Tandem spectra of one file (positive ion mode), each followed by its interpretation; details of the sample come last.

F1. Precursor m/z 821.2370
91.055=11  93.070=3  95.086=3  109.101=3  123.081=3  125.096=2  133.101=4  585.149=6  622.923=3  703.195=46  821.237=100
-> Assigned ions: 133.101 C10H13+, 123.081 C8H11O+, 109.101 C8H13+, 95.086 C7H11+, 93.070 C7H9+, 91.055 C7H7+. Ion C50H38NaO10+, likely [M+Na]+ of C50H38O10; structure open. Estimated probability 0.74. Observed at 12.4 min.
Possible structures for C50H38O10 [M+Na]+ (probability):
- O=C(Cc1ccccc1)Oc1c(OC(=O)Cc2ccccc2)c(-c2ccc(O)cc2)c(OC(=O)Cc2ccccc2)c(OC(=O)Cc2ccccc2)c1-c1ccc(O)cc1 (0.39)
- O=C(Cc1ccccc1)Oc1ccc(-c2c(O)c(OC(=O)Cc3ccccc3)c(-c3ccc(O)cc3)c(OC(=O)Cc3ccccc3)c2OC(=O)Cc2ccccc2)cc1 (in silico) (0.03)
- something else (0.58)

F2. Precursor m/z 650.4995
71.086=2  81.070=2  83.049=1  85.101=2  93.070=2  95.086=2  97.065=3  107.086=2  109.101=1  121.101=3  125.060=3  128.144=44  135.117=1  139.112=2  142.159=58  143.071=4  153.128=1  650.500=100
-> Candidate ion formulas, none certain: C38H68NO7+ (100% of fragment height). If C38H68NO7+: peaks explained: 143.071 C7H11O3+, 142.159 C9H20N+, 128.144 C8H18N+, 125.060 C7H9O2+, 121.101 C9H13+, 97.065 C6H9O+. Observed at 12.1 min.

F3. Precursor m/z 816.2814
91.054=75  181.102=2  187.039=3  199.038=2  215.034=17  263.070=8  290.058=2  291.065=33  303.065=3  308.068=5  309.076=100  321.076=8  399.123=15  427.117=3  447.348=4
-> Fragments: 309.076 C18H13O5+, 291.065 C18H11O4+, 91.054 C7H7+. Tentative composition C50H42NO10+. Estimated probability 0.67. Observed at 12.4 min.
Possible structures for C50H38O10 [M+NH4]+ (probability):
- O=C(Cc1ccccc1)Oc1c(OC(=O)Cc2ccccc2)c(-c2ccc(O)cc2)c(OC(=O)Cc2ccccc2)c(OC(=O)Cc2ccccc2)c1-c1ccc(O)cc1 (0.45)
- something else (0.55)

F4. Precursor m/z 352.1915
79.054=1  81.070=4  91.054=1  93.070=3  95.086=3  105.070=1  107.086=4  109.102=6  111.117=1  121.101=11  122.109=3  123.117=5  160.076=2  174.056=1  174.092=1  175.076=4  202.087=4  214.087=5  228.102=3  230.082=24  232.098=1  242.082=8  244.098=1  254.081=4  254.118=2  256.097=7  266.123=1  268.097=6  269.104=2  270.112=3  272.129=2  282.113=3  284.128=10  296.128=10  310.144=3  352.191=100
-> Reads as metal adduct ion. Estimated probability 0.61. Observed at 12.1 min.

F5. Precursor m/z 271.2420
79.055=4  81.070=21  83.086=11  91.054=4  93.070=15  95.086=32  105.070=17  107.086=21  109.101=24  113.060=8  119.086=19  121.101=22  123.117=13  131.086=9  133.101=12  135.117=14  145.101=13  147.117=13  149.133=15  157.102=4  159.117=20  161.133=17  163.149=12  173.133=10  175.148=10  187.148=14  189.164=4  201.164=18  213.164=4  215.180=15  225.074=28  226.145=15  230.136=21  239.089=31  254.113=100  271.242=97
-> Precursor loses C4H8 to 215.180. Fragment formulas: 109.101 C8H13+, 95.086 C7H11+. Composition C20H31+; not identified further. Estimated probability 0.98. Observed at 12.3 min.
Possible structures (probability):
- C=C(C)C1=CC2=CCC3C(C)(C)CCCC3(C)C2CC1 as [M+H]+ (0.04)
- isopimarinol, C=CC1(C)CCC2C(=CCC3C(C)(CO)CCCC23C)C1 as [M+H-H2O]+ (0.03)
- CC12C=CC3(CCC4C(C)(CO)CCCC4(C)C3CC1)C2 as [M+H-H2O]+ (0.03)
- something else (0.90)

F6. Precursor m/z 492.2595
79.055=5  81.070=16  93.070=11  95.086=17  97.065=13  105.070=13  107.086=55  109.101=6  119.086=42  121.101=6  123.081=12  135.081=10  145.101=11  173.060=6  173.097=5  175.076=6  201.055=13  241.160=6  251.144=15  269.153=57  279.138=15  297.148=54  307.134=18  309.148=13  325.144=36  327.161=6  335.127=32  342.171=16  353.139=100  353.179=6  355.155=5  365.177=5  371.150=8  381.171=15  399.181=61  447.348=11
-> Assigned ions: 399.181 C23H27O6+, 269.153 C18H21O2+, 107.086 C8H11+. Tentative composition C26H38NO8+. Estimated probability 0.70. Observed at 12.3 min.

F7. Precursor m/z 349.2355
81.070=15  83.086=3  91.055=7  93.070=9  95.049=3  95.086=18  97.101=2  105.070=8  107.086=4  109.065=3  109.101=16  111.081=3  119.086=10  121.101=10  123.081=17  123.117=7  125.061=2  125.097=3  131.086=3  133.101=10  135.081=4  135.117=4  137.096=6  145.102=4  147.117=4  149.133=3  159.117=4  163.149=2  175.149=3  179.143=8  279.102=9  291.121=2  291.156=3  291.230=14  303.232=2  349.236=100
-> Fragment formulas: 123.081 C8H11O+, 109.101 C8H13+, 95.086 C7H11+. Tentative composition C19H34NaO4+. Estimated probability 0.54. Observed at 12.5 min.

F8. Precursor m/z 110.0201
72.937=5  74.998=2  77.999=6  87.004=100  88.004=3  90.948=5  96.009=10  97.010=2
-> Probably not a sample metabolite as such: magnesium adduct ion, MgC2H4N3O+. Estimated probability 0.92. Observed at 12.4 min.

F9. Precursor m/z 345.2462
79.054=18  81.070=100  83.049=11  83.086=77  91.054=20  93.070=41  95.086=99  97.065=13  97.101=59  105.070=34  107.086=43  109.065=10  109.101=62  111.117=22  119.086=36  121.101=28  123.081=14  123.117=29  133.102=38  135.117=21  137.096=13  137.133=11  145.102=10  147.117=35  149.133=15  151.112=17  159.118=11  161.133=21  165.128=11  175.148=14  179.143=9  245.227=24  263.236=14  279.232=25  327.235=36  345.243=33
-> Precursor loses H2O to 327.235. Candidate ion formulas, none certain: C19H37O3S+ (100% of fragment height). If C19H37O3S+: main product ions: 109.101 C8H13+, 107.086 C8H11+, 97.101 C7H13+, 95.086 C7H11+, 83.086 C6H11+, 81.070 C6H9+. Observed at 12.3 min.

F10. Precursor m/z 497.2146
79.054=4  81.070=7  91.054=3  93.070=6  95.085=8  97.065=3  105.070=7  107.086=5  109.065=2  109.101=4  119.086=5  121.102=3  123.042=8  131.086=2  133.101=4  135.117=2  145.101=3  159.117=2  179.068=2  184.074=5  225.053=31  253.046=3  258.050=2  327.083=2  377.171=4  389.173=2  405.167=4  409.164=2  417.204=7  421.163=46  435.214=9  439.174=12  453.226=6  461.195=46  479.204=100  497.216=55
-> Precursor loses H2O to 479.204, 2 H2O to 461.195. Fragment formulas: 479.204 C26H32NaO7+, 435.214 C25H32NaO5+, 421.163 C23H26NaO6+, 225.053 C12H10NaO3+. Tentative composition C26H34NaO8+. Estimated probability 0.62. Observed at 12.3 min.

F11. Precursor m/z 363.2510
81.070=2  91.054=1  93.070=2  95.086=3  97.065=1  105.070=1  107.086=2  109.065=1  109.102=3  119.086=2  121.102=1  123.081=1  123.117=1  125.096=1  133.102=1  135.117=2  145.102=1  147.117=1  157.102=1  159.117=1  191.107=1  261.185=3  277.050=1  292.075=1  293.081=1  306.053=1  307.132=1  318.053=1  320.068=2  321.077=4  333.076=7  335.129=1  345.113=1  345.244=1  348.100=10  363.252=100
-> Tentative composition C22H35O4+. A better scan would help confirm this. Estimated probability 0.73. Observed at 12.1 min.

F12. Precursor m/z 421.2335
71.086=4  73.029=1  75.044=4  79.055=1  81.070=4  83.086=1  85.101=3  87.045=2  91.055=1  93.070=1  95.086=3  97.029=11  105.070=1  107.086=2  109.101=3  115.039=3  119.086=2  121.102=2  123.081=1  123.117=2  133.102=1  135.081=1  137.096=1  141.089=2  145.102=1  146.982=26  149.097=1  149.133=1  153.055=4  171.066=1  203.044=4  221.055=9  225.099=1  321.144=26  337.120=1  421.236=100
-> Fragments: 321.144 C12H27NaO6P+, 146.982 C2H5NaO4P+, 97.029 C5H5O2+. Likely Tri(butoxyethyl)phosphate, CCCCOCCOP(=O)(OCCOCCCC)OCCOCCCC (C18H39O7P, [M+Na]+). Likely class: Organic phosphoric acids and derivatives. Estimated probability 0.80. Observed at 12.4 min.
Possible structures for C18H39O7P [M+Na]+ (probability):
- Tri(butoxyethyl)phosphate, CCCCOCCOP(=O)(OCCOCCCC)OCCOCCCC (0.80)
- tris[2-(2-methylpropoxy)ethyl] phosphate, CC(C)COCCOP(=O)(OCCOCC(C)C)OCCOCC(C)C (0.06)
- tris(6-hydroxyhexyl) phosphate, O=P(OCCCCCCO)(OCCCCCCO)OCCCCCCO (0.03)
- something else (0.11)

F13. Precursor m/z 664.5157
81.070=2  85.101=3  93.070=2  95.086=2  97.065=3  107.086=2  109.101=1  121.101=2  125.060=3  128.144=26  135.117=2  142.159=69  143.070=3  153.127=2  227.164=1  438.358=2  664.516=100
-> Candidate ion formulas, none certain: C39H70NO7+ (100% of fragment height). Top candidate: [M+H]+ of C39H69NO7. If C39H70NO7+: fragment formulas: 142.159 C9H20N+, 128.144 C8H18N+. Observed at 12.3 min.

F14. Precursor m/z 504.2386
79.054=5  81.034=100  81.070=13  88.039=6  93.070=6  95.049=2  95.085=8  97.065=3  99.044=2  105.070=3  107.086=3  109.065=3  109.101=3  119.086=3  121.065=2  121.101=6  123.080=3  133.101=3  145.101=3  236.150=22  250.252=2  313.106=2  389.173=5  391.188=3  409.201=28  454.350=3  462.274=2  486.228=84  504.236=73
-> Precursor loses H2O to 486.228. Candidate ion formulas, none certain: C30H34NO6+ (91% of fragment height); C25H39NNaO6S+ (97% of fragment height). If C30H34NO6+: main product ions: 486.228 C30H32NO5+, 81.034 C5H5O+. Observed at 12.3 min.

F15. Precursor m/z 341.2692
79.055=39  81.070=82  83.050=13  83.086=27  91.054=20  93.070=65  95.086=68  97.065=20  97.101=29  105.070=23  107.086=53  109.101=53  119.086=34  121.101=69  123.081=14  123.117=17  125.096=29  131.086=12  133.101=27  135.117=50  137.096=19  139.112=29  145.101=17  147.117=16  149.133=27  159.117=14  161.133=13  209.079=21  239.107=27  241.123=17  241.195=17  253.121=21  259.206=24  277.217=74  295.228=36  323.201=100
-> Precursor loses C2H6O to 295.228. Fragment formulas: 277.217 C18H29O2+, 121.101 C9H13+, 109.101 C8H13+, 95.086 C7H11+, 93.070 C7H9+, 81.070 C6H9+. Ion C20H37O4+, likely [M+H]+ of C20H36O4; structure open. Likely class: Fatty Acyls. Estimated probability 0.92. Observed at 12.2 min.

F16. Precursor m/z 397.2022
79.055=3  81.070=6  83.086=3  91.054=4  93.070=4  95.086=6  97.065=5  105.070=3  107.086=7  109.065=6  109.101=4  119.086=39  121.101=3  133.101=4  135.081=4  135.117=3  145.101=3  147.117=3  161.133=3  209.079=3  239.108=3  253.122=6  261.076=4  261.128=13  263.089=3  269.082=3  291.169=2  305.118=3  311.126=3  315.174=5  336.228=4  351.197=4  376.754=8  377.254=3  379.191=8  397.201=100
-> Precursor loses H2O to 379.191. Candidate ion formulas, none certain: C24H29O5+ (90% of fragment height); C25H25N4O+ (86% of fragment height). If C24H29O5+: main product ions: 379.191 C24H27O4+, 261.128 C19H17O+, 119.086 C9H11+. Observed at 12.4 min.

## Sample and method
Organism: Solanum lycopersicum
Mass spectrometer: Q Exactive
Study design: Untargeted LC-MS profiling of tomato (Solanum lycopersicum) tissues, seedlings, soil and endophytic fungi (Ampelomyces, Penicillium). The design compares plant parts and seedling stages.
Extract: moist swab (50% ethanol)
Method: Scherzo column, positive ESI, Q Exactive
Material: Surface
Dataset: Tomato Endophyte Positive Mode
Keywords: Tomato, Endophyte
